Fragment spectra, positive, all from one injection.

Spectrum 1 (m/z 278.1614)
strong (>30%): 214.1450 [C11H20NO3+ (loss of CH2O2 + H2O)] 242.1415 260.1499 [C12H22NO5+ (loss of H2O)]
medium (5-30%): 86.0984 87.0318 140.1046 145.0744 146.0774 168.0665 192.0735 201.0752 232.1608 243.1410 263.1328
Ion formula C12H24NO6+; adduct and structure open. This scan alone may not settle the call. Estimated probability 0.93. It comes off at 150 s.

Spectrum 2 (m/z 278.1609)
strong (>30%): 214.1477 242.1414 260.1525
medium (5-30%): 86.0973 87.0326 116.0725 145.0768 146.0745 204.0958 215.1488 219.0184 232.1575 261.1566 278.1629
Ion formula C12H24NO6+; adduct and structure open. This scan alone may not settle the call. It comes off at 148 s.

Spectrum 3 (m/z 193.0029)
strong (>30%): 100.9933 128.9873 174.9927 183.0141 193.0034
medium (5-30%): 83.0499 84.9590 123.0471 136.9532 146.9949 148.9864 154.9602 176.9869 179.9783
Precursor loses H2O to 174.9927, CH2O2 + H2O to 128.9873. It comes off at 135 s.

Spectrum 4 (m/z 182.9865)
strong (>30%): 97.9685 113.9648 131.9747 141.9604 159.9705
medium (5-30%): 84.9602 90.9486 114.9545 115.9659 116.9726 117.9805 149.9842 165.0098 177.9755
Reads as inorganic or metal-containing ion. Estimated probability 0.80. It comes off at 143 s.

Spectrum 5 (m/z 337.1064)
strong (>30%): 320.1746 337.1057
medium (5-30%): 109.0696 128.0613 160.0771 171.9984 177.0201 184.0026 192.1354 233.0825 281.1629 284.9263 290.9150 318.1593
Tentative composition C18H18NaO5+. This ion alone may not settle the call. It comes off at 138 s.

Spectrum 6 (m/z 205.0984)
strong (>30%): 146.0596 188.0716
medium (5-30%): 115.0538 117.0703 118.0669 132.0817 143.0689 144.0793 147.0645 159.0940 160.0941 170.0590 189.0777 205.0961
Ion formula C11H13N2O2+; adduct and structure open. This scan alone may not settle the call. It comes off at 148 s.

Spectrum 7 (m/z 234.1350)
strong (>30%): 82.0650 [C5H8N+ (loss of C5H12O5)] 83.0492 [C5H7O+ (loss of C5H13NO4)] 100.0759 [C5H10NO+ (loss of C5H10O4)] 128.0722 [C6H10NO2+ (loss of C4H10O3)] 146.0804 156.1037 170.0819 [C8H12NO3+ (loss of C2H8O2)] 188.0940 216.1622
medium (5-30%): 101.0601 [C5H9O2+ (loss of C5H11NO3)] 102.0556 [C4H8NO2+ (loss of C6H12O3)] 142.0869 [C7H12NO2+ (loss of C3H8O3)] 174.1129 [C8H16NO3+ (loss of C2H4O2)] 216.1221
Ion formula C10H20NO5+; adduct and structure open. This ion alone may not settle the call. Estimated probability 0.97. It comes off at 155 s.

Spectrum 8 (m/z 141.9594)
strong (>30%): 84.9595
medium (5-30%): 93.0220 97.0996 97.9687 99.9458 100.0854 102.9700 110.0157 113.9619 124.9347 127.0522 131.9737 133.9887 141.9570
Reads as inorganic or metal-containing ion. Estimated probability 0.80. It comes off at 135 s.

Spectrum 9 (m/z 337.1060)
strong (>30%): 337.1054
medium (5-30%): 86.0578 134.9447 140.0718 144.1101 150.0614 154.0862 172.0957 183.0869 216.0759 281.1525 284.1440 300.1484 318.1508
Ion formula C18H18NaO5+; adduct and structure open. This ion alone may not settle the call. Some main peaks are unassigned, so the spectrum may be mixed. It comes off at 138 s.

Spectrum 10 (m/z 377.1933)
strong (>30%): 216.1235 [C10H18NO4+ (loss of C6H11NO4)] 293.1492 341.1746 377.1954 [C16H29N2O8+ precursor]
medium (5-30%): 116.0704 [C5H10NO2+] 126.0572 188.0724 [C11H10NO2+ (loss of C5H19NO6)] 188.0968 198.1128 [C10H16NO3+ (loss of C6H13NO5)] 199.1129 [C14H15O+ (loss of C2H14N2O7)] 215.1391 [C10H19N2O3+ (loss of C6H10O5)] 342.1754 359.1817 [C16H27N2O7+ (loss of H2O)] 360.1658 [C16H26NO8+ (loss of NH3)]
C16H29N2O8+; most likely C16H28N2O8 as [M+H]+. No structure assigned. Estimated probability 0.93. It comes off at 152 s.
Candidates for C16H28N2O8 [M+H]+, with the chance of each: CC(C)C(NCC(=O)C(O)C(O)C(O)CO)C(=O)N1CCCC1C(=O)O (in silico), p=11%; other, p=89%

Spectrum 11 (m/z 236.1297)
strong (>30%): 119.0737 [C8H9N+•] 190.1240 [C12H16NO+ (loss of CH2O2)] 236.1296 [C13H18NO3+ precursor]
medium (5-30%): 118.0671 120.0789 136.1167 143.0966 172.1132 [C12H14N+ (loss of CH2O2 + H2O)] 191.1285 195.1599
weak (<5%): 87.0694 91.0529 122.0994 156.0832
C13H18NO3+; most likely C13H17NO3 as [M+H]+. No structure assigned. This scan alone may not settle the call. Estimated probability 0.73. It comes off at 158 s.

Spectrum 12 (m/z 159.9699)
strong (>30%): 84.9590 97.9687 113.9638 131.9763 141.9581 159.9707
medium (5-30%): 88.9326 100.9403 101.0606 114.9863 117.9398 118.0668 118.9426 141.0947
Reads as inorganic or metal-containing ion. Estimated probability 0.65. It comes off at 140 s.

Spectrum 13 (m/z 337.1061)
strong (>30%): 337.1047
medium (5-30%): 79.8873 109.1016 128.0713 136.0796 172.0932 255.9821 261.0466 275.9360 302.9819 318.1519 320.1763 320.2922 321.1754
Ion formula C18H18NaO5+; adduct and structure open. This ion alone may not settle the call. It comes off at 139 s.

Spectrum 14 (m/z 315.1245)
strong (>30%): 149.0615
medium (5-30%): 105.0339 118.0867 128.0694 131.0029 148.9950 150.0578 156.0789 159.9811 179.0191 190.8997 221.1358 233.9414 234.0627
Ion formula C18H19O5+; adduct and structure open. This scan alone may not settle the call. Some main peaks are unassigned, so the spectrum may be mixed. It comes off at 141 s.

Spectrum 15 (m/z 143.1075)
strong (>30%): 85.0653 [C5H9O+ (loss of C3H6O)] 97.1010 [C7H13+ (loss of CH2O2)] 107.0862 [C8H11+ (loss of 2 H2O)] 125.0972 [C8H13O+ (loss of H2O)] 143.1083 [C8H15O2+ precursor]
medium (5-30%): 83.0496 [C5H7O+ (loss of C3H8O)] 83.0883 84.9615 126.1001 127.0716
weak (<5%): 81.0682 100.1172 108.0909 109.0409
Ion formula C8H15O2+; adduct and structure open. This scan alone may not settle the call. Estimated probability 0.98. It comes off at 158 s.

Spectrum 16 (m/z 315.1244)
strong (>30%): 105.0335 [C7H5O+] 149.0603 [C9H9O2+ (loss of C9H10O3)]
medium (5-30%): 77.0371 99.0808 [C6H11O+] 111.0429 134.0138 149.0149 149.0295 153.0468 178.9792 188.0034 239.0539 259.9089 279.1004
[M+H]+ of C18H18O5; probably Diethylene glycol dibenzoate, O=C(OCCOCCOC(=O)c1ccccc1)c1ccccc1 or a near isomer. Estimated probability 0.75. It comes off at 140 s.
Candidates for C18H18O5 [M+H]+, with the chance of each: Diethylene glycol dibenzoate, O=C(OCCOCCOC(=O)c1ccccc1)c1ccccc1, p=43%; other, p=57%

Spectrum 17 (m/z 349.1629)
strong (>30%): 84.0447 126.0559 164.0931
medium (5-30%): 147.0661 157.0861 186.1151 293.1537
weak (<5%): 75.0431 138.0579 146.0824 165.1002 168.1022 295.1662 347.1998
Fragments with one fitting formula: 126.0559 C6H8NO2+, 84.0447 C4H6NO+. Often a marker: 84.0447 (glutamate or glutamine fragment); isomers are possible. It comes off at 151 s.

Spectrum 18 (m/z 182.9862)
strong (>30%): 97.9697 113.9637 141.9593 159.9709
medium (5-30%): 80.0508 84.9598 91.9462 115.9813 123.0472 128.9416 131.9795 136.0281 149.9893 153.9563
Reads as inorganic or metal-containing ion. Estimated probability 0.80. It comes off at 144 s.

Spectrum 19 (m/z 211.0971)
strong (>30%): 105.0340 [C7H5O+ (loss of C4H10O3)] 149.0602 [C9H9O2+ (loss of C2H6O2)]
medium (5-30%): 77.0358 95.0489 [C6H7O+ (loss of C5H8O3)] 111.0498 114.0973 120.0440 148.0399 150.0693 153.0654 167.0291 167.1164 169.1191 194.0495
C11H15O4+; most likely C11H14O4 as [M+H]+. No structure assigned. Estimated probability 0.81. It comes off at 138 s.
Candidates for C11H14O4 [M+H]+, with the chance of each: 2-(2-Hydroxyethoxy)ethyl benzoate, O=C(OCCOCCO)c1ccccc1, p=31%; 2-(1-hydroxyethoxy)ethyl benzoate, CC(O)OCCOC(=O)c1ccccc1, p=5%; 2-(methoxymethoxy)ethyl benzoate, COCOCCOC(=O)c1ccccc1, p=3%; other, p=61%

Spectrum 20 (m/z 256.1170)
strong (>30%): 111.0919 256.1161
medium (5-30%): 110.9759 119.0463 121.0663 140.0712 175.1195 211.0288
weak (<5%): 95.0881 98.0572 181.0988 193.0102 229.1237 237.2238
Ion formula C10H19NNaO5+; adduct and structure open. This ion alone may not settle the call. It comes off at 153 s.

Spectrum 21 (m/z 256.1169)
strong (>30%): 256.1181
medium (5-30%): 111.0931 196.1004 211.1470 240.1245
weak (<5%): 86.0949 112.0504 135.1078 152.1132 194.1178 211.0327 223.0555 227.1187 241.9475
Ion formula C10H19NNaO5+; adduct and structure open. This ion alone may not settle the call. It comes off at 155 s.

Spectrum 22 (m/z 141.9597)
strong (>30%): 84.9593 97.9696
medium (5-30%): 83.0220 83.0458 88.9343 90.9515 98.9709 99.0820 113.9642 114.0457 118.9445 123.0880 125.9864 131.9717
Reads as inorganic or metal-containing ion. Estimated probability 0.80. It comes off at 137 s.

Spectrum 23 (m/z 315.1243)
strong (>30%): 105.0351 149.0605 [C9H9O2+ (loss of C9H10O3)]
medium (5-30%): 85.0290 [C4H5O2+] 106.0362 115.9503 121.0664 122.0721 136.9561 150.0624 163.1141 209.9634 237.2297 240.8622 288.9533
[M+H]+ of C18H18O5; a weak lead is Diethylene glycol dibenzoate, O=C(OCCOCCOC(=O)c1ccccc1)c1ccccc1 or something close to it. This scan alone may not settle the call. Estimated probability 0.69. It comes off at 139 s.
Candidates for C18H18O5 [M+H]+, with the chance of each: Diethylene glycol dibenzoate, O=C(OCCOCCOC(=O)c1ccccc1)c1ccccc1, p=39%; other, p=61%

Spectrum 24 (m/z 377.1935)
strong (>30%): 198.1153 [C13H14N2+•] 216.1244 [C10H18NO4+ (loss of C6H11NO4)] 341.1721 [C16H25N2O6+ (loss of 2 H2O)] 359.1808 377.1923 [C16H29N2O8+ precursor]
medium (5-30%): 116.0727 126.0901 150.0935 188.0734 215.1400 [C10H19N2O3+ (loss of C6H10O5)] 242.0989 293.1481 342.1724 360.1693
C16H29N2O8+; most likely C16H28N2O8 as [M+H]+. No structure assigned. This scan alone may not settle the call. Estimated probability 0.75. It comes off at 150 s.

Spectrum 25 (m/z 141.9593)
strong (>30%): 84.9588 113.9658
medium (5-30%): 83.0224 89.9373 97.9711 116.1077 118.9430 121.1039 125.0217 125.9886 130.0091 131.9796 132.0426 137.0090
Reads as inorganic or metal-containing ion. This scan alone may not settle the call. Estimated probability 0.78. It comes off at 137 s.

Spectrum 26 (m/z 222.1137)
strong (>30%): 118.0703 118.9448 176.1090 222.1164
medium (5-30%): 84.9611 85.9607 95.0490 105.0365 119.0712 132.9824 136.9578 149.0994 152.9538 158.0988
C12H16NO3+; most likely C12H15NO3 as [M+H]+. No structure assigned. Some main peaks are unassigned, so the spectrum may be mixed. It comes off at 138 s.

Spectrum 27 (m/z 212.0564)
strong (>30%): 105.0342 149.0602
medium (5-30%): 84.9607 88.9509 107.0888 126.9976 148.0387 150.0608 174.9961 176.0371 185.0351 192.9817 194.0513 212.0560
Tentative composition C9H10NO5+. It comes off at 135 s.

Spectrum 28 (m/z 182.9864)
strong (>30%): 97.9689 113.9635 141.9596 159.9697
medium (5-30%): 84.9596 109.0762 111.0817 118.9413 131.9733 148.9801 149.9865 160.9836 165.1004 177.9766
Reads as inorganic or metal-containing ion. Estimated probability 0.80. It comes off at 142 s.

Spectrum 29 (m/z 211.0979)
strong (>30%): 105.0344 [C7H5O+ (loss of C4H10O3)] 149.0598 [C9H9O2+ (loss of C2H6O2)]
medium (5-30%): 77.0403 79.0526 84.9588 125.9880 126.9644 135.9384 138.0574 144.9639 148.0387 178.0878 191.9212 194.0452
C11H15O4+; most likely C11H14O4 as [M+H]+. No structure assigned. Estimated probability 0.82. It comes off at 136 s.
Candidates for C11H14O4 [M+H]+, with the chance of each: 2-(2-Hydroxyethoxy)ethyl benzoate, O=C(OCCOCCO)c1ccccc1, p=21%; other, p=79%

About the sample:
Source: Homo sapiens
Mass spectrometer: maXis
Preparation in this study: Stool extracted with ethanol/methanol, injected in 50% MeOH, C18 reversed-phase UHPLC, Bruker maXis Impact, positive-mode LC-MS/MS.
Clinical group: rotavirus vaccine non-responder
Extract: ethanol extraction
Recent antibiotic use: Never
Material: stool
Dataset: CMI - UVA Fecal Metabolomics 10.11.2018
